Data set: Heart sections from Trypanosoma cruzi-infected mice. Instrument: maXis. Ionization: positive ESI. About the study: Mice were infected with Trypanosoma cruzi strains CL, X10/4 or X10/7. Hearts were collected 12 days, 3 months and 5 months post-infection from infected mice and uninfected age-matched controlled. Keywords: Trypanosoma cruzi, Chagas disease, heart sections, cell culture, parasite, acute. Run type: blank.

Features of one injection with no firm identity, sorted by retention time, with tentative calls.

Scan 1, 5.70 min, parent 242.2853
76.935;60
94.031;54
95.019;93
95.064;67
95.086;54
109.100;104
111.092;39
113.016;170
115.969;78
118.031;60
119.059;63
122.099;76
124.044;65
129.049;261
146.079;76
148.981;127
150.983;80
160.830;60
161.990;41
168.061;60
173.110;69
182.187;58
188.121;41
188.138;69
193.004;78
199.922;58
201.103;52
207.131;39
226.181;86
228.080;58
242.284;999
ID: Ion formula probably C16H36N+. This scan alone may not settle the call.

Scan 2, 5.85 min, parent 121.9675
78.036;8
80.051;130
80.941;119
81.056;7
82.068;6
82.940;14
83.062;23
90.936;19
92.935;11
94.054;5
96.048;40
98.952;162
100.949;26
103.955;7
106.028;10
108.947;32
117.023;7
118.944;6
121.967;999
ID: Likely inorganic or metal-containing ion. Confidence 0.80.

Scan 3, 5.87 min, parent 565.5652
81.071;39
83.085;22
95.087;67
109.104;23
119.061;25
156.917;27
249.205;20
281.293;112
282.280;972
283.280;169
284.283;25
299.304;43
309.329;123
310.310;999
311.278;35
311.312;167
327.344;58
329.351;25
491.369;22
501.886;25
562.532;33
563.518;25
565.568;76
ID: Likely N-[2-(hexadecanoylamino)ethyl]octadecanamide, CCCCCCCCCCCCCCCCCC(=O)NCCNC(=O)CCCCCCCCCCCCCCC or a close isomer (C36H72N2O2, [M+H]+). Confidence 0.71.
Structure candidates for C36H72N2O2 [M+H]+, most likely first: N-[2-(hexadecanoylamino)ethyl]octadecanamide, CCCCCCCCCCCCCCCCCC(=O)NCCNC(=O)CCCCCCCCCCCCCCC 71%; not listed 29%
Peak assignments: 565.568 = C36H73N2O2+ precursor; 310.310 = C20H40NO+; 309.329 = C20H41N2+; 299.304 = C18H39N2O+; 282.280 = C18H36NO+; 281.293 = C18H37N2+

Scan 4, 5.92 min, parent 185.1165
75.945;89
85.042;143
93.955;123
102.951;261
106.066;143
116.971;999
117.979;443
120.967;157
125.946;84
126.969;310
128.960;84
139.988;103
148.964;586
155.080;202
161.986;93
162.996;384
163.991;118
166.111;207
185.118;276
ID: Likely inorganic or metal-containing ion. This scan alone may not settle the call. Confidence 0.70.

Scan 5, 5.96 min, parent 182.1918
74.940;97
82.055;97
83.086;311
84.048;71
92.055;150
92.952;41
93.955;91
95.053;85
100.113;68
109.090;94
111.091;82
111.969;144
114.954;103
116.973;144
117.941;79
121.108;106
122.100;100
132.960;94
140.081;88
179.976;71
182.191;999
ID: Ion formula probably C12H24N+.

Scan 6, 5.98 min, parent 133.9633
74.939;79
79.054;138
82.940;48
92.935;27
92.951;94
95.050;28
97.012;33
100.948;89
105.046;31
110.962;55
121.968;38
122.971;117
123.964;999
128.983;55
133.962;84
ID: Likely inorganic or metal-containing ion. Confidence 0.80.

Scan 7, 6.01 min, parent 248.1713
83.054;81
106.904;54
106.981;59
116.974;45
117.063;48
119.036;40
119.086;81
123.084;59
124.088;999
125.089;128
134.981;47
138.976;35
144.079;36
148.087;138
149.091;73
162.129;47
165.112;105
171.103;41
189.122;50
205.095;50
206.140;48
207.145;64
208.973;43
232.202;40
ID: Unassigned.

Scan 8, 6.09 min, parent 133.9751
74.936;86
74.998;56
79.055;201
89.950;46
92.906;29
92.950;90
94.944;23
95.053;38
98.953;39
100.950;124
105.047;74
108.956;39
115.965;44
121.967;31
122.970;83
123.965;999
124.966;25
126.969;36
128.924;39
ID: Likely inorganic or metal-containing ion. Confidence 0.80.

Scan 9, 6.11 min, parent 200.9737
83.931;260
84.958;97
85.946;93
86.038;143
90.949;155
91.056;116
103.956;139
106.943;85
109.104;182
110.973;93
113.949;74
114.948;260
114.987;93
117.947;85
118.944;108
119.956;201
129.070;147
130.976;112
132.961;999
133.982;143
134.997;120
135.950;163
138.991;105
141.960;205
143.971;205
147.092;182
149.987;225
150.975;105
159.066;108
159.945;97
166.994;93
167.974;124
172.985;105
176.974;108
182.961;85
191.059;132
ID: Likely inorganic or metal-containing ion. This scan alone may not settle the call. Confidence 0.73.

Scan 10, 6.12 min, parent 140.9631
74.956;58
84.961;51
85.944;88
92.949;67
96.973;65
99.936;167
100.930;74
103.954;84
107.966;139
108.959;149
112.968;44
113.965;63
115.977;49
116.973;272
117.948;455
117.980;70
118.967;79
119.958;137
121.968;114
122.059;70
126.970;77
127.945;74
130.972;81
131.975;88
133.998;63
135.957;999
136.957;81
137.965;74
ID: Likely inorganic or metal-containing ion. Confidence 0.80.

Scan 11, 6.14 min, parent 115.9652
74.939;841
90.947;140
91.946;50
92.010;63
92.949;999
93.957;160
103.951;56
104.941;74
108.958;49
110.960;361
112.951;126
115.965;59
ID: Likely inorganic or metal-containing ion. Confidence 0.80.

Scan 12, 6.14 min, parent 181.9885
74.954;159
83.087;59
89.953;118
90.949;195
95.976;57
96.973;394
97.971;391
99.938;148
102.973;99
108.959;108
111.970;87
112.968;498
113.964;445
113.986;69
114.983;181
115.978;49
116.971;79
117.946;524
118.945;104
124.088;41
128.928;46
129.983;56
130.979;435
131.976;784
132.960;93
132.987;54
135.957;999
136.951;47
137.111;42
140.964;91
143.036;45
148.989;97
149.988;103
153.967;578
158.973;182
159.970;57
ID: Likely inorganic or metal-containing ion. Confidence 0.80.

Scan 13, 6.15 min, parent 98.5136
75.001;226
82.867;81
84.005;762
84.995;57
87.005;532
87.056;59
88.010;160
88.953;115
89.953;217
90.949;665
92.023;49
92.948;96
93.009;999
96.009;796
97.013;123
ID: No confident match or formula.

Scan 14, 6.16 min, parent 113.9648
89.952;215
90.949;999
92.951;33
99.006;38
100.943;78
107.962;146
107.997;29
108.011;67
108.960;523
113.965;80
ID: Reads as iron adduct ion (FeC2H4NO+). Confidence 0.96.

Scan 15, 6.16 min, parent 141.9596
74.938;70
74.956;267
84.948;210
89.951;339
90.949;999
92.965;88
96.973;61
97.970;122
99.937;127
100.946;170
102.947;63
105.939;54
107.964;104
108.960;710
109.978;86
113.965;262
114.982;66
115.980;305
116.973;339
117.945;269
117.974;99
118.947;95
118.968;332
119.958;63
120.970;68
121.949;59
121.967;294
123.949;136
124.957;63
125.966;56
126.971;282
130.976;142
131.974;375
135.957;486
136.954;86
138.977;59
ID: Likely inorganic or metal-containing ion. Confidence 0.80.

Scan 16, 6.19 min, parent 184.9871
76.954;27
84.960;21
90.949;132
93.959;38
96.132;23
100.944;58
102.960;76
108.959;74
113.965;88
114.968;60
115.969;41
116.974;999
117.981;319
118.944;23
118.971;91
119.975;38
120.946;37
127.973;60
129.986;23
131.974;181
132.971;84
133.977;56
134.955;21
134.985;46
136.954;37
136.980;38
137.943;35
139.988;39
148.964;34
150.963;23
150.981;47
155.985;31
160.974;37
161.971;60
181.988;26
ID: Likely inorganic or metal-containing ion. This scan alone may not settle the call. Confidence 0.78.
